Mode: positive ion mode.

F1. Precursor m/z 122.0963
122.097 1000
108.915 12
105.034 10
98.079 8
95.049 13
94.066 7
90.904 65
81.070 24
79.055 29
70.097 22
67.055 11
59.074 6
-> Composition C8H12N+; not identified further. Eluted at 10.3 min. Energy setting: 30.

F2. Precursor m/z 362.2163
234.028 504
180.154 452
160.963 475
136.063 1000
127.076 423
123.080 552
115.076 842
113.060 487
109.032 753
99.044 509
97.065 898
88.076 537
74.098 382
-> Best ion formula, uncertain: C17H32NO7+. This scan alone may not settle the call. (p = 0.79). Eluted at 10.3 min. Energy setting: 30.
Fragment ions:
- 127.076 = C7H11O2+
- 123.080 = C8H11O+
- 115.076 = C6H11O2+
- 113.060 = C6H9O2+
- 99.044 = C5H7O2+
- 97.065 = C6H9O+

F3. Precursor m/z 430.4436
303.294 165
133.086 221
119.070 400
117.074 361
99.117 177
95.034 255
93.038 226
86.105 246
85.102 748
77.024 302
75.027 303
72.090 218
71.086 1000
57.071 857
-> Low-mass fragments fit 133.086 C6H13O3+, 119.070 C5H11O3+, 99.117 C7H15+, 85.102 C6H13+, 77.024 C2H5O3+, 71.086 C5H11+. Commonly read as 133.086 (polyethylene glycol unit), though other structures fit. Eluted at 10.3 min. Energy setting: 30.

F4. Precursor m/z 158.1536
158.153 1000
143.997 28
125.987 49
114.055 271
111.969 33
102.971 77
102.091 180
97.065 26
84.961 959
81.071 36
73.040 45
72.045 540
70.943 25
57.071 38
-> C9H20NO+; most likely C9H19NO as [M+H]+. No structure assigned. Eluted at 10.3 min. Energy setting: 30.

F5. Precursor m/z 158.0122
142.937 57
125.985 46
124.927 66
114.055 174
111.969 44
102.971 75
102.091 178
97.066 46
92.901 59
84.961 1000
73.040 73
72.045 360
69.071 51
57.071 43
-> Unknown. The spectrum may be mixed. Eluted at 10.3 min. Energy setting: 30.

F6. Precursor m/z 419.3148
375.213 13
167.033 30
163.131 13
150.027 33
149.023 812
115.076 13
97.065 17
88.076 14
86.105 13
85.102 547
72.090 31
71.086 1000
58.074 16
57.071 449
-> Formula candidates: C26H43O4+ 0.86. If C26H43O4+: fragment formulas: 149.023 C8H5O3+, 85.102 C6H13+, 71.086 C5H11+, 57.071 C4H9+. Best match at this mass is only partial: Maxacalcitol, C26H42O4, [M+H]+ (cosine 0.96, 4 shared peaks). Eluted at 10.3 min. Energy setting: 30.

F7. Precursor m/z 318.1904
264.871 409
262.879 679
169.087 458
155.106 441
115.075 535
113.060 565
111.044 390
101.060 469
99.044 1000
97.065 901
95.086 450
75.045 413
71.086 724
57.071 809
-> Best ion formula, uncertain: C15H28NO6+. (p = 0.57). Eluted at 10.3 min. Energy setting: 30.
Fragment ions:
- 169.087 = C9H13O3+
- 115.075 = C6H11O2+
- 113.060 = C6H9O2+
- 111.044 = C6H7O2+
- 101.060 = C5H9O2+
- 99.044 = C5H7O2+
- 97.065 = C6H9O+
- 95.086 = C7H11+
- 75.045 = C3H7O2+
- 71.086 = C5H11+
- 57.071 = C4H9+

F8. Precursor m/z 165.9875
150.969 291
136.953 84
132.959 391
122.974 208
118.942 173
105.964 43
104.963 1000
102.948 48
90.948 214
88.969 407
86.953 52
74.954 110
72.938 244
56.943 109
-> Likely inorganic or metal-containing ion. (p = 0.80). Eluted at 10.3 min. Energy setting: 30.

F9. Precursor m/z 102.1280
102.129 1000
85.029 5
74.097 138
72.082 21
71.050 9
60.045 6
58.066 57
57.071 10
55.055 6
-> [M+H]+ of C6H15N, probably Triethylamine, CCN(CC)CC. Likely class: Organonitrogen compounds. (p = 0.77). Eluted at 10.4 min. Energy setting: 30.
Possible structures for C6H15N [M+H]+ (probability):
- Triethylamine, CCN(CC)CC: 0.77
- none of these: 0.23
Fragment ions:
- 102.129 = C6H16N+ precursor
- 74.097 = C4H12N+ loss of C2H4
- 72.082 = C4H10N+ loss of C2H6
- 58.066 = C3H8N+ loss of C3H8
- 57.071 = C4H9+ loss of C2H7N
- 55.055 = C4H7+ loss of C2H9N

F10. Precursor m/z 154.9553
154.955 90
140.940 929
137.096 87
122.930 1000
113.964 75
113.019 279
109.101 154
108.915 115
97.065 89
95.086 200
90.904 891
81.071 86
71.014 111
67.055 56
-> Neutral losses: CH4O to 122.930, C2H6O to 108.915. Eluted at 10.4 min. Energy setting: 30.

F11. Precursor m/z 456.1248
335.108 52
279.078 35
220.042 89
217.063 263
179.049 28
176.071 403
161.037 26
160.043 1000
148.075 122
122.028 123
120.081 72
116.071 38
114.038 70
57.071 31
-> [M+H]+ of C19H25N3O6S2; a weak lead is benzylpenicilloyl-cysteine, CC1(C)SC(C(NC(=O)Cc2ccccc2)C(=O)NC(CS)C(=O)O)NC1C(=O)O or something close to it. Likely class: Carboxylic acids and derivatives. (p = 0.61). Eluted at 10.4 min. Energy setting: 30.
Possible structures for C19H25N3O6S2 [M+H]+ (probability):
- benzylpenicilloyl-cysteine, CC1(C)SC(C(NC(=O)Cc2ccccc2)C(=O)NC(CS)C(=O)O)NC1C(=O)O: 0.61
- none of these: 0.39
Fragment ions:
- 335.108 = C16H19N2O4S+
- 176.071 = C10H10NO2+
- 160.043 = C6H10NO2S+
- 122.028 = C3H8NO2S+
- 120.081 = C8H10N+
- 114.038 = C5H8NS+

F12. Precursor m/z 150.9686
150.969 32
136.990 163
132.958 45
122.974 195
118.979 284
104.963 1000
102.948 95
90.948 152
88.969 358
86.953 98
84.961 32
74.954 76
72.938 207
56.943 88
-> Likely inorganic or metal-containing ion. (p = 0.80). Eluted at 10.4 min. Energy setting: 30.

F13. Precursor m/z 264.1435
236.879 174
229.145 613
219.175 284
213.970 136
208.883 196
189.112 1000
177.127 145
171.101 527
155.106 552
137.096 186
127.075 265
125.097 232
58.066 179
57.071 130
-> Neutral losses: C2H5NO2 to 189.112. Low-mass fragments fit 137.096 C9H13O+, 125.097 C8H13O+, 58.066 C3H8N+. Eluted at 10.4 min. Energy setting: 30.

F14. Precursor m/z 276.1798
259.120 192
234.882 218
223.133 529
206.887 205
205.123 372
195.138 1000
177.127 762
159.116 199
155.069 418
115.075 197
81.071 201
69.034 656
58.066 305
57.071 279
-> Best ion formula, uncertain: C13H26NO5+. (p = 0.72). Eluted at 10.4 min. Energy setting: 30.
Fragment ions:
- 223.133 = C13H19O3+ loss of 2 H2O + NH3
- 205.123 = C13H17O2+ loss of H9NO3
- 195.138 = C12H19O2+ loss of CH7NO3
- 115.075 = C6H11O2+
- 81.071 = C6H9+
- 69.034 = C4H5O+
- 58.066 = C3H8N+
- 57.071 = C4H9+

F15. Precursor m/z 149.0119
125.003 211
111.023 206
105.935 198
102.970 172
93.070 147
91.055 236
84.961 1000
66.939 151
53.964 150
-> Likely inorganic or metal-containing ion. This scan alone may not settle the call. (p = 0.78). Eluted at 10.4 min. Energy setting: 30.

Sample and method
Sample origin: Homo sapiens
Mass spectrometer: Agilent 6545 QTOF
Genotype: KDM2B knockdown (shKDM2B)
Strain: MDA-MB-231
Extract: 80% methanol
Material: breast cancer cells
Sample: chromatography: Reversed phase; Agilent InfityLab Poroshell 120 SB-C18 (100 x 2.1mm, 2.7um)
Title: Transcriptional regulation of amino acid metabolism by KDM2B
